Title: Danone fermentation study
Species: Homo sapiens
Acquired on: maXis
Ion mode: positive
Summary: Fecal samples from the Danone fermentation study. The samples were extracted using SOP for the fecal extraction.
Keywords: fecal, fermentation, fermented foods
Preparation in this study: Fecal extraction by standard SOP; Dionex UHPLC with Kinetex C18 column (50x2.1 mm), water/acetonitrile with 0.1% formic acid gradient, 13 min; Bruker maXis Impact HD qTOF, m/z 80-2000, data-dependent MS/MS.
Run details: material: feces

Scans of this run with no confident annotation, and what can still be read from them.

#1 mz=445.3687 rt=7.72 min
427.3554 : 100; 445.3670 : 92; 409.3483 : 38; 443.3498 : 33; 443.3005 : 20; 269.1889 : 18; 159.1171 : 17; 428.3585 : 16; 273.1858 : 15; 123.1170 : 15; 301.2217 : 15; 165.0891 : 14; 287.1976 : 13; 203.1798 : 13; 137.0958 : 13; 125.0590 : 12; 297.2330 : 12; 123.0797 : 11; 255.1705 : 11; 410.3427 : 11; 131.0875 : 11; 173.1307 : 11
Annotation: The ion is C29H49O3+. This scan alone may not settle the call.

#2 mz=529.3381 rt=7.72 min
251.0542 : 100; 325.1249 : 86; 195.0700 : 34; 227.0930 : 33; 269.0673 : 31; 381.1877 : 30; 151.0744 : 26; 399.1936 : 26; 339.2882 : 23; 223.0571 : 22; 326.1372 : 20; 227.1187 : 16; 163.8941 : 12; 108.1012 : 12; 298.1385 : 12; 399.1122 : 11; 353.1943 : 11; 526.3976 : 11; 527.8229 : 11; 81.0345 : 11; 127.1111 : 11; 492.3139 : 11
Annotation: Fragments with one fitting formula: 81.0345 C5H5O+.

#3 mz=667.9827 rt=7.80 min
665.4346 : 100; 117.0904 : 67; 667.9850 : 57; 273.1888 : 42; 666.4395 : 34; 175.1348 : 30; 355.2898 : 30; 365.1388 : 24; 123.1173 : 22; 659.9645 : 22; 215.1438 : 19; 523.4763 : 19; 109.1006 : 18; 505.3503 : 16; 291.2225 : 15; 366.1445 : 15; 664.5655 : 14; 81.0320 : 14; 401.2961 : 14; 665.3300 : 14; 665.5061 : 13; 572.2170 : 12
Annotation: Fragments with one fitting formula: 123.1173 C9H15+, 109.1006 C8H13+.

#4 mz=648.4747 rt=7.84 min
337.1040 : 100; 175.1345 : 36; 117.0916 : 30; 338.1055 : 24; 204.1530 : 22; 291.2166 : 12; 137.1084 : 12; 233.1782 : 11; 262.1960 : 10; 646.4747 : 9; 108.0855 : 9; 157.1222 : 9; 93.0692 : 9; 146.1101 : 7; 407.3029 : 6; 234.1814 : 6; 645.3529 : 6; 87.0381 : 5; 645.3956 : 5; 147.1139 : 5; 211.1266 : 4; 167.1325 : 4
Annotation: Fragments with one fitting formula: 137.1084 C8H13N2+, 117.0916 C6H13O2+, 93.0692 C7H9+.

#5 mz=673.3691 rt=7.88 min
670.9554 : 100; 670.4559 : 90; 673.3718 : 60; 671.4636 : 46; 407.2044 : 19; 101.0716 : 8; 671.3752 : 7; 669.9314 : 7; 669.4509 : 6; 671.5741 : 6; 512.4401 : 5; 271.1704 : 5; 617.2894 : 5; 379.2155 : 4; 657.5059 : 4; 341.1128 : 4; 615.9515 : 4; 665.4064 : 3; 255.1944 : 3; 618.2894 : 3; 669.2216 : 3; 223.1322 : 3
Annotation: Ion formula probably C39H54NaO8+. This ion alone may not settle the call. Much of the strong signal is not assigned to this ion.

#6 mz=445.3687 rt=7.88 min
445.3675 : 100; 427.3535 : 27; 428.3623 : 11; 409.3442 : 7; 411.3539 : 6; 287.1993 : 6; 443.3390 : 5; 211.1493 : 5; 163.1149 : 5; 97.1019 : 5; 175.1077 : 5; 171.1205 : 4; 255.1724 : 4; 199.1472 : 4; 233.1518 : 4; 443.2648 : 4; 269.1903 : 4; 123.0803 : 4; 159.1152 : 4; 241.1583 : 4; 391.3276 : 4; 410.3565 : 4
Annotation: Ion formula probably C29H49O3+.

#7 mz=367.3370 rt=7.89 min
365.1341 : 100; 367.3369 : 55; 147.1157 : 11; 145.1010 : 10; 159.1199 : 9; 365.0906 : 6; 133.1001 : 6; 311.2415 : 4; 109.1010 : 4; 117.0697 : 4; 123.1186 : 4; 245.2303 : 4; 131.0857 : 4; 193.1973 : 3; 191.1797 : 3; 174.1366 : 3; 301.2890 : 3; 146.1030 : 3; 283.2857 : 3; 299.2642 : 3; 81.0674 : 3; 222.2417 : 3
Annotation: The ion is C27H43+. This scan alone may not settle the call.

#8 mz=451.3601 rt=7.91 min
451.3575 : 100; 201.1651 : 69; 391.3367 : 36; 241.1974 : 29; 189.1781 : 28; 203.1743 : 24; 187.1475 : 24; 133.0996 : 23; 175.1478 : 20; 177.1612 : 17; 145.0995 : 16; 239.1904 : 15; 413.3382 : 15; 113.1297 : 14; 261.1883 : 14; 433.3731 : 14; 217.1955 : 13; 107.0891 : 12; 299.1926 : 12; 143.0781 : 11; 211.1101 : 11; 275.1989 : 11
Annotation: Unknown.

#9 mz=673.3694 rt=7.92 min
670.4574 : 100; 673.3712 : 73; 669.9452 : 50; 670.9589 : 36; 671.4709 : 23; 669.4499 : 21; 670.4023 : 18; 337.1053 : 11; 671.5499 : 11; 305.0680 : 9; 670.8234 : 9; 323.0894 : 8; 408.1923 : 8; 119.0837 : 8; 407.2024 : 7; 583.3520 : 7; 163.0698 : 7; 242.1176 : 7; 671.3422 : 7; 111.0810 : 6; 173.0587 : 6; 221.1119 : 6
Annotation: Ion formula probably C39H54NaO8+. This ion alone may not settle the call. Much of the strong signal is not assigned to this ion.

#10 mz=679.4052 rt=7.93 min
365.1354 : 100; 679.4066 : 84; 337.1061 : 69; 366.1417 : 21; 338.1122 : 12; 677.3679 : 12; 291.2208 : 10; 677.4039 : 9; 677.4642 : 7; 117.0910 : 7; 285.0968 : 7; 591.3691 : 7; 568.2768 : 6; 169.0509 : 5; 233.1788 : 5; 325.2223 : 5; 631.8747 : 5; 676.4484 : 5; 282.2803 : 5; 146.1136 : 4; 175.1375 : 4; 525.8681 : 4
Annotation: Ion formula probably C37H59O11+. This scan alone may not settle the call.

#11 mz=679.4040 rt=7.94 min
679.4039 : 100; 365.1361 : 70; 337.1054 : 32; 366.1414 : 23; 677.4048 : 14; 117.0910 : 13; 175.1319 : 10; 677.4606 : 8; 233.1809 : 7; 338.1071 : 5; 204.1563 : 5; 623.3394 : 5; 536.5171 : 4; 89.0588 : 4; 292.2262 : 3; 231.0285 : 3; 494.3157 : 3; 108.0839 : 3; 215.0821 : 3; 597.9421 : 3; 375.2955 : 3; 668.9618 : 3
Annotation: Ion formula probably C37H59O11+. This scan alone may not settle the call.

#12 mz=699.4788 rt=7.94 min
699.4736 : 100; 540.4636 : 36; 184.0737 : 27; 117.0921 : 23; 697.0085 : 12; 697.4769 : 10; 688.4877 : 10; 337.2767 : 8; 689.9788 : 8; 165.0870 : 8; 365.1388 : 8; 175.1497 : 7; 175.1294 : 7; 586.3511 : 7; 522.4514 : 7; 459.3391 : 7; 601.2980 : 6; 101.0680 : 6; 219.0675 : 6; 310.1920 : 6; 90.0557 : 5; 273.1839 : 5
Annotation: Fragments with one fitting formula: 117.0921 C6H13O2+, 90.0557 C3H8NO2+.

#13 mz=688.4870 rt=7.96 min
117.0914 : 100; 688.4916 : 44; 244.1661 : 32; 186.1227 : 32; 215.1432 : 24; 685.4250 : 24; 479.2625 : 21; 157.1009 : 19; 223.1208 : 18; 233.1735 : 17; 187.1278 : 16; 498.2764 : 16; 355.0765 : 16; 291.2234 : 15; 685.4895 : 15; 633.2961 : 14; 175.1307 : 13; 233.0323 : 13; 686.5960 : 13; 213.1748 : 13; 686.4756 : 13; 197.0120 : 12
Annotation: Fragments with one fitting formula: 157.1009 C12H13+, 117.0914 C6H13O2+.

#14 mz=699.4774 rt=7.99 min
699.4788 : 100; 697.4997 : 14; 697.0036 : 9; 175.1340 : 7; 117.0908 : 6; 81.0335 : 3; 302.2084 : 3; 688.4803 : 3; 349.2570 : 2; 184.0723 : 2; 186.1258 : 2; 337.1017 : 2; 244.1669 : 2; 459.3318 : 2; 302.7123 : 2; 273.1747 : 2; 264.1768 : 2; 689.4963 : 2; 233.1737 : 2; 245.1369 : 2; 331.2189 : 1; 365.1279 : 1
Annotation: Ion formula probably C40H68NaO8+. This ion alone may not settle the call.

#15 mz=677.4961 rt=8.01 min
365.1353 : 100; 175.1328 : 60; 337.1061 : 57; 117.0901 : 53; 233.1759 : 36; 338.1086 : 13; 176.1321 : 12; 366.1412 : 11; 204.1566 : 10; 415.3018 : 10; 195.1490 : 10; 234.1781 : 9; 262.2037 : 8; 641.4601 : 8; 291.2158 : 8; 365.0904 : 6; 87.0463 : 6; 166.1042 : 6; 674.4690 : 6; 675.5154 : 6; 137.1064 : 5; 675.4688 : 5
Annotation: Ion formula probably C40H69O8+. This scan alone may not settle the call.

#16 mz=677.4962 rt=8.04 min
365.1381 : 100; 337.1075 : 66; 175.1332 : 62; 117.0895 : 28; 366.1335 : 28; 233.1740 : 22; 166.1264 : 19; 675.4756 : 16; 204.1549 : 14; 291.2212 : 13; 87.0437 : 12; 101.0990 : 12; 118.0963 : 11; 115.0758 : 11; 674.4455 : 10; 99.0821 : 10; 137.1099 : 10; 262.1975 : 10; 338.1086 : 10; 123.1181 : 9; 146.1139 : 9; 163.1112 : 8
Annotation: Ion formula probably C40H69O8+. This scan alone may not settle the call.

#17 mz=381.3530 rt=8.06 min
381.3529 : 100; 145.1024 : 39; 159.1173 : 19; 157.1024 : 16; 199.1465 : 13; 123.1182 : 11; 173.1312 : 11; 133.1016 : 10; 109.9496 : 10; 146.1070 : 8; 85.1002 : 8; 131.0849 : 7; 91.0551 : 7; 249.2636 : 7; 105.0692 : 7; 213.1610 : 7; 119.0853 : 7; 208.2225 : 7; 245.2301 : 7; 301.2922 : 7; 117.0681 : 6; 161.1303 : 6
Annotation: Ion formula probably C28H45+. This scan alone may not settle the call.

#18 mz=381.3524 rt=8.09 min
381.3527 : 100 <C28H45+ (precursor)>; 145.1007 : 12 <C11H13+>; 133.1009 : 11 <C10H13+>; 159.1165 : 11 <C12H15+>; 81.0704 : 8 <C6H9+>; 147.1164 : 6 <C11H15+>; 95.0857 : 4 <C7H11+>; 173.1329 : 4 <C13H17+>; 161.1317 : 4; 111.1172 : 3 <C8H15+>; 255.2109 : 3 <C19H27+>; 125.1327 : 3 <C9H17+>; 241.1935 : 3; 199.1468 : 2; 97.1009 : 2 <C7H13+>; 85.1007 : 2 <C6H13+>; 213.1646 : 2 <C16H21+>; 261.2583 : 2 <C19H33+>; 109.1014 : 2 <C8H13+>; 135.1175 : 2 <C10H15+>; 157.1021 : 2 <C12H13+>; 262.2613 : 2
Annotation: Ion formula probably C28H45+.

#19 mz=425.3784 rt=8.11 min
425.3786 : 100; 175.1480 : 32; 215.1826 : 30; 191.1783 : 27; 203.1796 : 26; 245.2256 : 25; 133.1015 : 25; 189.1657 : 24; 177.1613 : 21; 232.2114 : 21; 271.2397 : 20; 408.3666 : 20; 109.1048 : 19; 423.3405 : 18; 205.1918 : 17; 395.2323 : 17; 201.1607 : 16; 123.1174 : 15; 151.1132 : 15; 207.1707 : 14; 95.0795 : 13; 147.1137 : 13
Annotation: The ion is C30H49O+.

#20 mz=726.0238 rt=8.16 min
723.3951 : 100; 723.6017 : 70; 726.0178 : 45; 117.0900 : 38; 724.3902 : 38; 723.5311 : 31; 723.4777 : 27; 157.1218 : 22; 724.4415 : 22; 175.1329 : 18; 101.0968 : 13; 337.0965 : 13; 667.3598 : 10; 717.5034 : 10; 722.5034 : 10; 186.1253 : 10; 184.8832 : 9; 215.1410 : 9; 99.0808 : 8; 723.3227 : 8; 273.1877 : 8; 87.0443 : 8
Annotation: Fragments with one fitting formula: 101.0968 C6H13O+, 99.0808 C6H11O+, 87.0443 C4H7O2+.

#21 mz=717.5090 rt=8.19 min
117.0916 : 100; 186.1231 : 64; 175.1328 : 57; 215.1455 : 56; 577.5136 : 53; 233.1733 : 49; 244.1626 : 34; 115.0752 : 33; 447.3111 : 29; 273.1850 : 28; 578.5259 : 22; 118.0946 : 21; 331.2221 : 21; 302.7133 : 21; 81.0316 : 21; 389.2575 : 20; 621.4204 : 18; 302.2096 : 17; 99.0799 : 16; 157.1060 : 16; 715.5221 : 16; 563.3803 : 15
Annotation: Fragments with one fitting formula: 117.0916 C6H13O2+.

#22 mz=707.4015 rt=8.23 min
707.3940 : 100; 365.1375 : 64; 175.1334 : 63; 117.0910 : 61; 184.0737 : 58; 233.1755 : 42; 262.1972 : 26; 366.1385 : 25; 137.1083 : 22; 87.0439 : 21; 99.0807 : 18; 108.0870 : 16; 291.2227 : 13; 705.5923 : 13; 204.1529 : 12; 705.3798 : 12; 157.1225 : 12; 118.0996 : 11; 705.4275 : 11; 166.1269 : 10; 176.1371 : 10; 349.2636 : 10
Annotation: Fragments with one fitting formula: 137.1083 C8H13N2+, 87.0439 C4H7O2+.
